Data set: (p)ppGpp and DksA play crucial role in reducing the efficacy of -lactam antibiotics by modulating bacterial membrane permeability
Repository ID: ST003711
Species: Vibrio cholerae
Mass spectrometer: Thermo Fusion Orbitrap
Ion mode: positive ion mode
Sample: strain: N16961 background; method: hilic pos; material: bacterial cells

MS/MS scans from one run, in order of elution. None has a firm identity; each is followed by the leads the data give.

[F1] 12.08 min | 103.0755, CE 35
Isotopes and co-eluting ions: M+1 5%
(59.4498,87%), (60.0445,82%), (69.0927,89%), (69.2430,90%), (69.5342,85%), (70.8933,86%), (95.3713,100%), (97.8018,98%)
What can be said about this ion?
Ion formula C5H11O2+; adduct and structure open. May be an in-source fragment. Much of the strong signal is not assigned to this ion.

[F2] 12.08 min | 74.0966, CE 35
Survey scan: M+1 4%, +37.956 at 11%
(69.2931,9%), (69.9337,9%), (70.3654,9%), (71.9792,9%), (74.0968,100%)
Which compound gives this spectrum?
Tentative composition C4H12N+. This scan alone may not settle the call.

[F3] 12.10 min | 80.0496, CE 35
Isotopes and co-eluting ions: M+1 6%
(53.0389,7%) = C4H5+ (HCN lost), (63.9980,1%), (80.0499,100%) = C5H6N+ precursor
Which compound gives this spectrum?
Ion formula C5H6N+; adduct and structure open. May be an in-source fragment.

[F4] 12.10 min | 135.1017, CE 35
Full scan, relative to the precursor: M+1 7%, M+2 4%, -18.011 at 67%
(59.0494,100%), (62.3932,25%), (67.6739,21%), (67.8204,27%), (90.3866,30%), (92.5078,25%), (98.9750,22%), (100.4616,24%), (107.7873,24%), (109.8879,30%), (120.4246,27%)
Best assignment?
Likely formula C6H14O3 ([M+H]+, ion C6H15O3+). Much of the strong signal is not assigned to this ion.

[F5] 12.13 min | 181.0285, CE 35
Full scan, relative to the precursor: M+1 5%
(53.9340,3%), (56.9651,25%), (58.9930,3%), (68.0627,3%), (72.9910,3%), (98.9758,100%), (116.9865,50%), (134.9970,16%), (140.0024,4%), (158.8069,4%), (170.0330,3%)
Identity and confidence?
Likely inorganic or metal-containing ion.

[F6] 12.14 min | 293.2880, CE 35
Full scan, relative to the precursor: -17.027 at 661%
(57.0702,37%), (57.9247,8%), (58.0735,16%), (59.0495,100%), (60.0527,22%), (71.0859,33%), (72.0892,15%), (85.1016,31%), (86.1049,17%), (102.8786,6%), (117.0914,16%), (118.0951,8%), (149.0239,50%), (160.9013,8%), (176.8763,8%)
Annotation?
Likely formula C16H34O3 ([M+NH4]+, ion C16H38NO3+). The selected precursor is its M+1 isotope peak.

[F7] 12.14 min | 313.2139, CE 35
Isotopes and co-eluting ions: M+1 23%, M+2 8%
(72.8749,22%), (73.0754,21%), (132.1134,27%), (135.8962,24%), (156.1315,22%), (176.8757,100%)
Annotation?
Ion formula C16H34KO3+; adduct and structure open. Another ion of the same compound would help confirm this. Much of the strong signal is not assigned to this ion.

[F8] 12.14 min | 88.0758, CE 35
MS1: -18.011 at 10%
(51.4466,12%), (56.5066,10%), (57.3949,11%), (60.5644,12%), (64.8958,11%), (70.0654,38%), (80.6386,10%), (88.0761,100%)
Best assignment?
Ion formula C4H10NO+; adduct and structure open. This scan alone may not settle the call.
